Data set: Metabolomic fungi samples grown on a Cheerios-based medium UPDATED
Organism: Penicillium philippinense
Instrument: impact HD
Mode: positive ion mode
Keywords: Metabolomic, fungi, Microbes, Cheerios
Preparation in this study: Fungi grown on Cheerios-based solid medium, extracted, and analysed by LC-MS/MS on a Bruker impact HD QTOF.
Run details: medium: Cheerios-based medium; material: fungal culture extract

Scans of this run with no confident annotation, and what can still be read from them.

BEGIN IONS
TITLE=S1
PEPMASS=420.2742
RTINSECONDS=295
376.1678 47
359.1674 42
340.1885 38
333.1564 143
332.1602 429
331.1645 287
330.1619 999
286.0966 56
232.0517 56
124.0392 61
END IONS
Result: Tentative composition C24H38NO5+. Another ion of the same compound would help confirm this. Some main peaks are unassigned, so the spectrum may be mixed.

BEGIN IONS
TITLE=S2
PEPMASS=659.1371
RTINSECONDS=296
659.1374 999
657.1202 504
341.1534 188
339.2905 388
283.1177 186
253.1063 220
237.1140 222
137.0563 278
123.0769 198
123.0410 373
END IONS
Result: Ion formula C32H28NaO14+; adduct and structure open. Another ion of the same compound would help confirm this.

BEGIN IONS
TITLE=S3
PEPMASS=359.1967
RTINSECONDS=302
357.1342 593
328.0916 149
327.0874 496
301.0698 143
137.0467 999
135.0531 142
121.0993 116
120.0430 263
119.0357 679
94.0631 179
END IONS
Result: Tentative composition C20H27N2O4+. Confidence 0.79.
Peak formulas, by exact mass: 137.0467: C7H7NO2+•; 120.0430: C7H6NO+; 119.0357: C7H5NO+•

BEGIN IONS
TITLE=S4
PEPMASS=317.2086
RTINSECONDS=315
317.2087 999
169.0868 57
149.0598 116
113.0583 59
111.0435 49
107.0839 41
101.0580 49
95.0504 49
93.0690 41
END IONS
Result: Ion formula C18H30NaO3+; adduct and structure open. Another ion of the same compound would help confirm this.

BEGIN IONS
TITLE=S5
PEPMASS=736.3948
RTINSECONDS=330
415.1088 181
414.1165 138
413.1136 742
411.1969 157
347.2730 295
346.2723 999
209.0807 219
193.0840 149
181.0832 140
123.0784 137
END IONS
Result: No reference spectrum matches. No formula scored well.

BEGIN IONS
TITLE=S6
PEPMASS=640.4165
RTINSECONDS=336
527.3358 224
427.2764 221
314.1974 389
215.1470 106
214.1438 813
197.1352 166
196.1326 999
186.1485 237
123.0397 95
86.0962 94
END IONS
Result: [M+H]+ of C33H57N3O9; best candidate, uncertain: Enniatin B, CC(C)C1OC(=O)C(C(C)C)N(C)C(=O)C(C(C)C)OC(=O)C(C(C)C)N(C)C(=O)C(C(C)C)OC(=O)C(C(C)C)N(C)C1=O. Likely class: Peptidomimetics. Confidence 0.61.
Chance of each structure for C33H57N3O9 [M+H]+: Enniatin B, CC(C)C1OC(=O)C(C(C)C)N(C)C(=O)C(C(C)C)OC(=O)C(C(C)C)N(C)C(=O)C(C(C)C)OC(=O)C(C(C)C)N(C)C1=O, p=0.61; CCC(C)C1OC(=O)C(C(C)C)NC(=O)C(C(C)C)OC(=O)C(C(C)C)N(C)C(=O)C(C(C)C)OC(=O)C(C(C)C)N(C)C1=O, p=0.06; CCCC1OC(=O)C(C(C)C)N(C)C(=O)C(CCC)OC(=O)C(C(C)C)N(C)C(=O)C(CCC)OC(=O)C(C(C)C)N(C)C1=O, p=0.06; not listed, p=0.27
Peak formulas, by exact mass: 527.3358: C32H47O6+; 427.2764: C22H39N2O6+; 314.1974: C19H26N2O2+•; 196.1326: C11H18NO2+; 186.1485: C10H20NO2+; 86.0962: C5H12N+

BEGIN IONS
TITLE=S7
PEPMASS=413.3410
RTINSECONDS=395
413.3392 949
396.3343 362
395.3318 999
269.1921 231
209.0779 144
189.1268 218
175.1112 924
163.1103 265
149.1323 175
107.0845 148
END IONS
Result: Likely formula C28H44O2 ([M+H]+, ion C28H45O2+). Likely class: Steroids and steroid derivatives. Confidence 0.82.
Peak formulas, by exact mass: 413.3392: C28H45O2+ precursor; 189.1268: C13H17O+; 175.1112: C12H15O+; 163.1103: C11H15O+; 149.1323: C11H17+; 107.0845: C8H11+
